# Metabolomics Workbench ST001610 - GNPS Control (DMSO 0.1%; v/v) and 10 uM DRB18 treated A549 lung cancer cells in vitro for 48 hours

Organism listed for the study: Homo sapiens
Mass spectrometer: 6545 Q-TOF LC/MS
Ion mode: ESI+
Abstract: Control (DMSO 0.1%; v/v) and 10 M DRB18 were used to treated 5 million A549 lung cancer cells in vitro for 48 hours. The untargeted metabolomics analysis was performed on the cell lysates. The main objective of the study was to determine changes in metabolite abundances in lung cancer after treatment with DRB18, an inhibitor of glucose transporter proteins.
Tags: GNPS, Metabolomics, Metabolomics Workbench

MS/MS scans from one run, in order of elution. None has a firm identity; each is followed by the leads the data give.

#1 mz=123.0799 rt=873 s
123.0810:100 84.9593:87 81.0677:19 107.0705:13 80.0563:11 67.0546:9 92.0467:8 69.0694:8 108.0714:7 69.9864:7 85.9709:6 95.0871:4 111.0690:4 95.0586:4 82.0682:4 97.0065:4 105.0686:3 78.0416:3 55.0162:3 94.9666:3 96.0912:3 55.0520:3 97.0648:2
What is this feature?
Best ion formula, uncertain: C8H11O+.

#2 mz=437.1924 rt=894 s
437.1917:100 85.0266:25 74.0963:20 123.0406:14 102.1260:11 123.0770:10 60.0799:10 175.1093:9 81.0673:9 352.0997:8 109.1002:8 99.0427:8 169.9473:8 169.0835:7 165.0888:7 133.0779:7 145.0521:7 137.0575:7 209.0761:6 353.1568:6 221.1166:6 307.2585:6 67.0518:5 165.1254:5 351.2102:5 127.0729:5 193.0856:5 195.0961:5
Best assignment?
Low-mass fragments fit 74.0963 C4H12N+, 60.0799 C3H10N+.

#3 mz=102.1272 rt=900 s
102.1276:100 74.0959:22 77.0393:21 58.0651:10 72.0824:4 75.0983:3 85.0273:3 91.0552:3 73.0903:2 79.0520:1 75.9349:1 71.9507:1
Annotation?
Composition C6H16N+; not identified further. This scan alone may not settle the call.

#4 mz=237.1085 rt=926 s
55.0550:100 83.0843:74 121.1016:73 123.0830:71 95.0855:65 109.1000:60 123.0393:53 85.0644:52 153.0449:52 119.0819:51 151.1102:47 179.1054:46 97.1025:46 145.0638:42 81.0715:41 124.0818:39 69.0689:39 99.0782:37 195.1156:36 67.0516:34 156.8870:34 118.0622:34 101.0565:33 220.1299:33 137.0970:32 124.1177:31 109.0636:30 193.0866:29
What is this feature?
Low-mass fragments fit 137.0970 C9H13O+, 121.1016 C9H13+, 95.0855 C7H11+, 83.0843 C6H11+, 69.0689 C5H9+.

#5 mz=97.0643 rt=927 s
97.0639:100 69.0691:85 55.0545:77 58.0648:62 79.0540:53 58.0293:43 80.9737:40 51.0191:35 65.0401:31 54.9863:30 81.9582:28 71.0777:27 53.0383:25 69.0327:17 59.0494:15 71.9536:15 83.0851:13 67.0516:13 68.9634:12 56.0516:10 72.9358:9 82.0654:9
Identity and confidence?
Best ion formula, uncertain: C6H9O+.

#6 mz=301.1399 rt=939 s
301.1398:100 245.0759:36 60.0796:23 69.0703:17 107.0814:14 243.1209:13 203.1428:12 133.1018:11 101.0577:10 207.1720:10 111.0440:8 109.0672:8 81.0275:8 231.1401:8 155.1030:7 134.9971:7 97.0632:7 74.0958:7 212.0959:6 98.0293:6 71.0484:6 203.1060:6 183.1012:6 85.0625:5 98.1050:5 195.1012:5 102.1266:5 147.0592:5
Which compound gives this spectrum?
Best ion formula, uncertain: C16H22NaO4+.

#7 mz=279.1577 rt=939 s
149.0227:100[C8H5O3+ loss of C8H18O] 57.0697:38[C4H9+] 150.0254:12 223.0954:2
What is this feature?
Tentatively Dibutyl phthalate, CCCCOC(=O)c1ccccc1C(=O)OCCCC or a related isomer (C16H22O4, [M+H]+). Class: Benzene and substituted derivatives.
Candidates for C16H22O4 [M+H]+, with the chance of each: Dibutyl phthalate, CCCCOC(=O)c1ccccc1C(=O)OCCCC 55% | Diisobutyl phthalate, CC(C)COC(=O)c1ccccc1C(=O)OCC(C)C 11% | other 34%

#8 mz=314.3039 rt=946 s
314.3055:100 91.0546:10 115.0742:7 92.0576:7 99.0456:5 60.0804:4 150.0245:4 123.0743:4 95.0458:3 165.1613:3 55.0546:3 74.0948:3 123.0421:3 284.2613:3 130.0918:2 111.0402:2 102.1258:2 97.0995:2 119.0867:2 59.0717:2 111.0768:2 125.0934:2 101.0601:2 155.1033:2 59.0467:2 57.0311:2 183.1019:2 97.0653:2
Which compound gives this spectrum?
Best ion formula, uncertain: C19H40NO2+.
